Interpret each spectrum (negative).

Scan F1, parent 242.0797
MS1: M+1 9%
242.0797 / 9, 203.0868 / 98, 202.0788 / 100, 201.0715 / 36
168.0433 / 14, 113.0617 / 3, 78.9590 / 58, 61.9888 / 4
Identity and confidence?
Ion formula C7H17NO6P-; adduct and structure open. This scan alone may not settle the call. Much of the strong signal is not assigned to this ion. tR 4.7 min. Collision energy 50.

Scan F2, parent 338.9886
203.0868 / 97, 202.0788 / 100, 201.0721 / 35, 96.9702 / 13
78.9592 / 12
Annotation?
Best ion formula, uncertain: C6H13O12P2-. Much of the strong signal is not assigned to this ion. tR 4.7 min. Collision energy 50.

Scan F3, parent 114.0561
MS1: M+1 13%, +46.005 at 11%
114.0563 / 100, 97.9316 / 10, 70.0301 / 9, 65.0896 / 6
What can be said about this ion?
Best ion formula, uncertain: C5H8NO2-. tR 4.7 min. Collision energy 40.

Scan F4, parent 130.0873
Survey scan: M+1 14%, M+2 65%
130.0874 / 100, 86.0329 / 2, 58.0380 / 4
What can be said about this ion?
Ion formula C6H12NO2-; adduct and structure open. This scan alone may not settle the call. tR 4.7 min. Collision energy 20.

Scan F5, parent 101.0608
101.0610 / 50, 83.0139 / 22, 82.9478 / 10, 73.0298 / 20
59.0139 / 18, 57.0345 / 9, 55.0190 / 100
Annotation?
[M-H]- of C5H10O2; best candidate, uncertain: Ethyl propionate, CCOC(=O)CC. The spectrum may be mixed. tR 4.7 min. Collision energy 50.
Fragment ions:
- 55.0190 = C3H3O- (loss of C2H6O)
- 57.0345 = C3H5O- (loss of C2H4O)
- 59.0139 = C2H3O2- (loss of C3H6)
- 73.0298 = C3H5O2- (loss of C2H4)
- 101.0610 = C5H9O2- precursor
Ranked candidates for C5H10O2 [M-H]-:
- Ethyl propionate, CCOC(=O)CC 63%
- 2-methylbutanoate, CCC(C)C(=O)O 4%
- not listed 33%

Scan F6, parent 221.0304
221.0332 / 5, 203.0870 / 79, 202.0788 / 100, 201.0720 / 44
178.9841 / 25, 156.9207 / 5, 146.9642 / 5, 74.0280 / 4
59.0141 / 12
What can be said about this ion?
Ion formula C7H9O8-; adduct and structure open. This ion alone may not settle the call. Much of the strong signal is not assigned to this ion. The spectrum may be mixed. tR 4.7 min. Collision energy 50.

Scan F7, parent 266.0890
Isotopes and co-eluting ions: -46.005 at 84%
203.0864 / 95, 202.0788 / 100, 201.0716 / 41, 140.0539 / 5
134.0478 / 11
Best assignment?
Best ion formula, uncertain: C10H12N5O4-. Much of the strong signal is not assigned to this ion. tR 4.7 min. Collision energy 50.

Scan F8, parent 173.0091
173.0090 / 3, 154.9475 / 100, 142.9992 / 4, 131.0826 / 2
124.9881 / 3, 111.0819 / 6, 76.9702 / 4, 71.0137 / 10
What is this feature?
Ion formula C6H5O6-; adduct and structure open. Much of the strong signal is not assigned to this ion. The spectrum may be mixed. tR 4.7 min. Collision energy 40.

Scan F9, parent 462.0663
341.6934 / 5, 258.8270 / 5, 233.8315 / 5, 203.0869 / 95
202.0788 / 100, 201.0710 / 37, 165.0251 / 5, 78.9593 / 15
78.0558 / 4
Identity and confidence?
Reads as copper adduct ion (CuC14H25NO12-). tR 4.7 min. Collision energy 50.

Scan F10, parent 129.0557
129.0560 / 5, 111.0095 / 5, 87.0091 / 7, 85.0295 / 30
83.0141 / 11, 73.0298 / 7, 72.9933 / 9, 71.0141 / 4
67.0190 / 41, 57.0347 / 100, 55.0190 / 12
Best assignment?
Ion formula C6H9O3-; adduct and structure open. This scan alone may not settle the call. The spectrum may be mixed. tR 4.8 min. Collision energy 30.
Fragment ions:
- 55.0190 = C3H3O- (loss of C3H6O2)
- 57.0347 = C3H5O- (loss of C3H4O2)
- 67.0190 = C4H3O- (loss of C2H6O2)
- 71.0141 = C3H3O2- (loss of C3H6O)
- 72.9933 = C2HO3- (loss of C4H8)
- 73.0298 = C3H5O2- (loss of C3H4O)
- 83.0141 = C4H3O2- (loss of C2H6O)
- 85.0295 = C4H5O2- (loss of C2H4O)
- 87.0091 = C3H3O3- (loss of C3H6)
- 129.0560 = C6H9O3- precursor

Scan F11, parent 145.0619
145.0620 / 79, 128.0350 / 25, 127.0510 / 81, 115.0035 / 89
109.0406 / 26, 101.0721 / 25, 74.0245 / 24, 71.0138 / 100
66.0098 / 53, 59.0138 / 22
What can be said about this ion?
Likely Glutamine, NC(=O)CCC(N)C(=O)O (C5H10N2O3, [M-H]-). The spectrum may be mixed. tR 4.8 min. Collision energy 30.
Fragment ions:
- 59.0138 = C2H3O2- acetate or sugar cross-ring ion
- 71.0138 = C3H3O2- (loss of C2H6N2O)
- 74.0245 = C2H4NO2- glycinate
- 101.0721 = C4H9N2O- (loss of CO2)
- 109.0406 = C5H5N2O- (loss of 2 H2O)
- 127.0510 = C5H7N2O2- (loss of H2O)
- 128.0350 = C5H6NO3- (loss of NH3)
- 145.0620 = C5H9N2O3- precursor
Ranked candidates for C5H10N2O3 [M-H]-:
- Glutamine, NC(=O)CCC(N)C(=O)O 80%
- not listed 20%

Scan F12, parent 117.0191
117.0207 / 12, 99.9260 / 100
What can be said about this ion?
Ion formula C4H5O4-; adduct and structure open. The spectrum may be mixed. tR 4.8 min. Collision energy 50.

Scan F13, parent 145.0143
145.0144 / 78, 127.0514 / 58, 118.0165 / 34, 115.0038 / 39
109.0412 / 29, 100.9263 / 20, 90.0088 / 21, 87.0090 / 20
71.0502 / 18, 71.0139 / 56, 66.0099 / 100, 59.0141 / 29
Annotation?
Ion formula C5H5O5-; adduct and structure open. The spectrum may be mixed. tR 4.8 min. Collision energy 40.

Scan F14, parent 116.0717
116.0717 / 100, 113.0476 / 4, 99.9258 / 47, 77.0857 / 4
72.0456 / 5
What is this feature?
Best ion formula, uncertain: C5H10NO2-. tR 4.8 min. Collision energy 30.

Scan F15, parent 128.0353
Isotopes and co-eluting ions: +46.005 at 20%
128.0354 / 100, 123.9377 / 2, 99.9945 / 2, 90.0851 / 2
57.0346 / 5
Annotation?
Ion formula C5H6NO3-; adduct and structure open. tR 4.8 min. Collision energy 20.

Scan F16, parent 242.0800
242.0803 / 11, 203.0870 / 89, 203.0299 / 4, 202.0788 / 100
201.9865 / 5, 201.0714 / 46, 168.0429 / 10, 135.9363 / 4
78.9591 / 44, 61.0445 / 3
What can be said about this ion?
Ion formula C7H17NO6P-; adduct and structure open. This scan alone may not settle the call. Much of the strong signal is not assigned to this ion. tR 4.8 min. Collision energy 50.

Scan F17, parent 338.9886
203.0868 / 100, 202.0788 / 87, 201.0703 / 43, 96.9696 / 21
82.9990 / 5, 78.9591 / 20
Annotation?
Best ion formula, uncertain: C6H13O12P2-. Much of the strong signal is not assigned to this ion. tR 4.8 min. Collision energy 50.

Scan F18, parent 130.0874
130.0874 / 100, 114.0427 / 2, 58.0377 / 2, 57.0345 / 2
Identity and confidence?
Best ion formula, uncertain: C6H12NO2-. tR 4.8 min. Collision energy 20.

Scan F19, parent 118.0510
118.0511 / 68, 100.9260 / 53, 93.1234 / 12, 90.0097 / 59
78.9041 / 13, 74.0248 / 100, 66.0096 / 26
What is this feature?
[M-H]- of C4H9NO3; probably threonine, CC(O)C(N)C(=O)O or a near isomer. The spectrum may be mixed. tR 4.8 min. Collision energy 25.

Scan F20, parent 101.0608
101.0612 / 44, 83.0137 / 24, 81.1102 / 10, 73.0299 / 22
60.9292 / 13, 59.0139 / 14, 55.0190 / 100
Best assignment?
[M-H]- of C5H10O2; best candidate, uncertain: Ethyl propionate, CCOC(=O)CC. The spectrum may be mixed. tR 4.8 min. Collision energy 50.
Fragment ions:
- 55.0190 = C3H3O- (loss of C2H6O)
- 59.0139 = C2H3O2- (loss of C3H6)
- 73.0299 = C3H5O2- (loss of C2H4)
- 101.0612 = C5H9O2- precursor
Ranked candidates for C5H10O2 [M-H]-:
- Ethyl propionate, CCOC(=O)CC 62%
- 2-methylbutanoate, CCC(C)C(=O)O 4%
- not listed 34%

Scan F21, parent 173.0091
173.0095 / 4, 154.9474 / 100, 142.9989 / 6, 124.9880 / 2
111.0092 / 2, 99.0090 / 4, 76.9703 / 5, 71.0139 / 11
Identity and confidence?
C6H5O6-; most likely C6H6O6 as [M-H]-. No structure assigned. Much of the strong signal is not assigned to this ion. The spectrum may be mixed. tR 4.8 min. Collision energy 40.

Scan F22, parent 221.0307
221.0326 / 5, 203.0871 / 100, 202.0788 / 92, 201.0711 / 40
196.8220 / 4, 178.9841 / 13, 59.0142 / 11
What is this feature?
Best ion formula, uncertain: C7H9O8-. This ion alone may not settle the call. Much of the strong signal is not assigned to this ion. The spectrum may be mixed. tR 4.8 min. Collision energy 50.

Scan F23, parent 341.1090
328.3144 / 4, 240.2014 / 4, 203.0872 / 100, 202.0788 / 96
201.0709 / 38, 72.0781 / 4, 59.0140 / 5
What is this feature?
Ranked ion formulas (unconfirmed): C15H22N2O3PS- (82% of fragment height). The first would be C15H23N2O3PS as [M-H]-. The spectrum may be mixed. tR 4.8 min. Collision energy 40.

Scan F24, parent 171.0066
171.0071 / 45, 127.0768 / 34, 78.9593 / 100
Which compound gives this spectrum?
Ion formula C3H8O6P-; adduct and structure open. This scan alone may not settle the call. tR 4.8 min. Collision energy 20.
Fragment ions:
- 78.9593 = O3P- (loss of C3H8O3)
- 171.0071 = C3H8O6P- precursor

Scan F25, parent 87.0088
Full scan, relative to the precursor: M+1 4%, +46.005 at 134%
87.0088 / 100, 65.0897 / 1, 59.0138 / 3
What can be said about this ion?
C3H3O3-; most likely C3H4O3 as [M-H]-. No structure assigned. This scan alone may not settle the call. tR 4.8 min. Collision energy 20.
Fragment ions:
- 59.0138 = C2H3O2- (loss of CO)
- 87.0088 = C3H3O3- precursor
Ranked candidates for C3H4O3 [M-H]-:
- Pyruvic acid, CC(=O)C(=O)O 32%
- 3-hydroxy-3-methyloxiran-2-one, CC1(O)OC1=O 3%
- not listed 65%

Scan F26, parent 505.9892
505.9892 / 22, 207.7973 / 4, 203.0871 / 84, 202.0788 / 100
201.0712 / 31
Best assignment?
Reads as copper adduct ion (CuC13H18N3O12Cl-). tR 4.9 min. Collision energy 10.

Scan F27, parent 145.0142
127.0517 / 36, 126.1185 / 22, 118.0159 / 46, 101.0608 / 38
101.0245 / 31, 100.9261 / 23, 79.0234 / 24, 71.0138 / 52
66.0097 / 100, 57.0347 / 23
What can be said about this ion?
Ion formula C5H5O5-; adduct and structure open. The spectrum may be mixed. tR 4.9 min. Collision energy 40.

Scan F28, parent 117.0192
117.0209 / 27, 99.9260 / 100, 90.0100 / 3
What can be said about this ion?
Ion formula C4H5O4-; adduct and structure open. The spectrum may be mixed. tR 4.9 min. Collision energy 50.

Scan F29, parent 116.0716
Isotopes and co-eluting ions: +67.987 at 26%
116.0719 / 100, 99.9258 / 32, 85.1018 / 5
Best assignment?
Ion formula C5H10NO2-; adduct and structure open. This scan alone may not settle the call. tR 4.9 min. Collision energy 30.

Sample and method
MS platform: Thermo Orbitrap Exploris 120
Run type: pooled QC
Run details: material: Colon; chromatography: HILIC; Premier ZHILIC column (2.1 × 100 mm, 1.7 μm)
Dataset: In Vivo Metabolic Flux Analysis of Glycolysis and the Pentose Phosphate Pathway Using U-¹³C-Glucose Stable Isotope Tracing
